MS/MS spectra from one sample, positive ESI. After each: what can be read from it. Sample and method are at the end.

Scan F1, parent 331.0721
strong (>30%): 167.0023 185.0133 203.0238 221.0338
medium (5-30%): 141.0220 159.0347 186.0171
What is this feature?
Likely metal adduct ion. Retention time: 45 s.

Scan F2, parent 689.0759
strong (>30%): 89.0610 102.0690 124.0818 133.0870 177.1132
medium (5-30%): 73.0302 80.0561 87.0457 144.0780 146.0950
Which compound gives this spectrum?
Not annotated. Retention time: 295 s.

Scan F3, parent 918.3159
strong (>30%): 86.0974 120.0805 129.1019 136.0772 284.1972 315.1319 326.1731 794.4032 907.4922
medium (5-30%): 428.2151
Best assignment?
Fragments with one fitting formula: 136.0772 C8H10NO+, 86.0974 C5H12N+. Retention time: 316 s.

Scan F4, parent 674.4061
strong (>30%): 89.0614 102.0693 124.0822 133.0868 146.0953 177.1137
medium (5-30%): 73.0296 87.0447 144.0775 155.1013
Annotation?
Fragments with one fitting formula: 87.0447 C4H7O2+. Retention time: 304 s.

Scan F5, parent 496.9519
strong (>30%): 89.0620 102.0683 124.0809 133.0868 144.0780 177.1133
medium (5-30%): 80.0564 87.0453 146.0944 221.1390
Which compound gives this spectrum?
Fragments with one fitting formula: 87.0453 C4H7O2+. Retention time: 251 s.

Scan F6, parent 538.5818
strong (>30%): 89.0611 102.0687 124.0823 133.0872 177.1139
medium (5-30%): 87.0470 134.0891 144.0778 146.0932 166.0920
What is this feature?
Fragments with one fitting formula: 146.0932 C5H12N3O2+. Retention time: 270 s.

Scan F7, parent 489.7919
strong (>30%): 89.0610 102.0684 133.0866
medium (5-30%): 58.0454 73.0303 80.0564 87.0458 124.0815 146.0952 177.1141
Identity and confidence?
Fragments with one fitting formula: 89.0610 C4H9O2+. Retention time: 265 s.

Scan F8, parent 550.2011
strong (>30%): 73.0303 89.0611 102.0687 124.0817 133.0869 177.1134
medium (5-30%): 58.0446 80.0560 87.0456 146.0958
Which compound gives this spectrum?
Not annotated. Retention time: 297 s.

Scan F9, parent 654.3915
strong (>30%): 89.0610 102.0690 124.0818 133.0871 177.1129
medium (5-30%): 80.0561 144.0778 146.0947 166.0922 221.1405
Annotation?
Not annotated. Retention time: 303 s.

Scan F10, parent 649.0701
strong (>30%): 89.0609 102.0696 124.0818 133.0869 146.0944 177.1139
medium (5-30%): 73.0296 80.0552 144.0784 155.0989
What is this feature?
Fragments with one fitting formula: 89.0609 C4H9O2+, 73.0296 C3H5O2+. Retention time: 306 s.

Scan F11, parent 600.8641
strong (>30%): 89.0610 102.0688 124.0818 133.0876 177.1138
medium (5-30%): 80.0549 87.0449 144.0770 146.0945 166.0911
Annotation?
Fragments with one fitting formula: 87.0449 C4H7O2+. Retention time: 301 s.

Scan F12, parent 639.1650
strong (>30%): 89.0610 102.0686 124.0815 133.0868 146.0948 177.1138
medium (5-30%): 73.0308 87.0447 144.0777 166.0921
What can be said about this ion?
Fragments with one fitting formula: 87.0447 C4H7O2+. Retention time: 306 s.

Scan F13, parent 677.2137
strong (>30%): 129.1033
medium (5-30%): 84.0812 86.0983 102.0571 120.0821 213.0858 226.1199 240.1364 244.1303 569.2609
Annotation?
Fragments with one fitting formula: 129.1033 C6H13N2O+, 120.0821 C8H10N+, 84.0812 C5H10N+. Retention time: 180 s.

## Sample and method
Organism: Homo sapiens
Acquired on: impact
Material: intestinal biopsy
Clinical group: inflammatory bowel disease
MassIVE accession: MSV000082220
